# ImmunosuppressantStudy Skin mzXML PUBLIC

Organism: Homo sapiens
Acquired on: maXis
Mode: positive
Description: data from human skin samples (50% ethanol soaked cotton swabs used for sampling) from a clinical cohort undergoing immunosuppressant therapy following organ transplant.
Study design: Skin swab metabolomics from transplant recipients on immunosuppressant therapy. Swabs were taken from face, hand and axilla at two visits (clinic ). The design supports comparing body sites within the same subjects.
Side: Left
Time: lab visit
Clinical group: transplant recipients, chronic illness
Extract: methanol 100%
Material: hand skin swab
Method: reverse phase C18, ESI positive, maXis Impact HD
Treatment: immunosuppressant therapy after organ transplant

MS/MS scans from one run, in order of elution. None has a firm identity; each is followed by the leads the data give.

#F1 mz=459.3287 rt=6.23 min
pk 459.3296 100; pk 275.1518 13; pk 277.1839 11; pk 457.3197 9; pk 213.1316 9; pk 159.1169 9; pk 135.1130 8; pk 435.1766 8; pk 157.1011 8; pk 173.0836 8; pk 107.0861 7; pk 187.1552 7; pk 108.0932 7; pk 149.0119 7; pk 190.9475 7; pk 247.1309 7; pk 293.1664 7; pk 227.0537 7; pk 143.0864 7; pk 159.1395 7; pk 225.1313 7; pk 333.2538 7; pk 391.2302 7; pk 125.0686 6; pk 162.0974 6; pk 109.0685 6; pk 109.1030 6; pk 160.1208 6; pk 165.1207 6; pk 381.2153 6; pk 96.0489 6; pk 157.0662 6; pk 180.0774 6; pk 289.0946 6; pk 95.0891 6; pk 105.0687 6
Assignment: Ion formula C23H48NaO7+; adduct and structure open. This ion alone may not settle the call.

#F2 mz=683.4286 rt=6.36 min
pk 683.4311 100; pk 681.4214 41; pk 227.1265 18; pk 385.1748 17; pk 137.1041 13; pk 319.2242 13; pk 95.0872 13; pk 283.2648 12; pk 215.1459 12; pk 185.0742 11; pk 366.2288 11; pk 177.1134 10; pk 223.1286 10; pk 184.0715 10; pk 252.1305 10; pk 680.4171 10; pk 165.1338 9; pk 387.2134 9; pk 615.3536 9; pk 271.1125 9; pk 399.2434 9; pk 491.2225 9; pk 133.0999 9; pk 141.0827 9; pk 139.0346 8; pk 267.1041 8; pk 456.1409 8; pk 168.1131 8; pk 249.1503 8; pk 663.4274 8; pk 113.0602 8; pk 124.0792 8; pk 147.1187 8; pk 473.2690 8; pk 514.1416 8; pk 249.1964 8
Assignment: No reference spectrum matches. Formula: undetermined. By mass alone: 113.0602 C6H9O2+.

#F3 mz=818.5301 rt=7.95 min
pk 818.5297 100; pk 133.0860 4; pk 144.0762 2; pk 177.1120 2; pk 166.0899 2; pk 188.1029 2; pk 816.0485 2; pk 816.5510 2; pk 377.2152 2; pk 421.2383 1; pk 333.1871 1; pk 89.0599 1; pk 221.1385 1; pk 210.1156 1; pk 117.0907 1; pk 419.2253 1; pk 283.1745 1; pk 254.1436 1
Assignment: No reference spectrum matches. Formula: undetermined. By mass alone: 144.0762 C5H10N3O2+, 89.0599 C4H9O2+. Often a marker: 89.0599 (polyethylene glycol unit); isomers are possible.
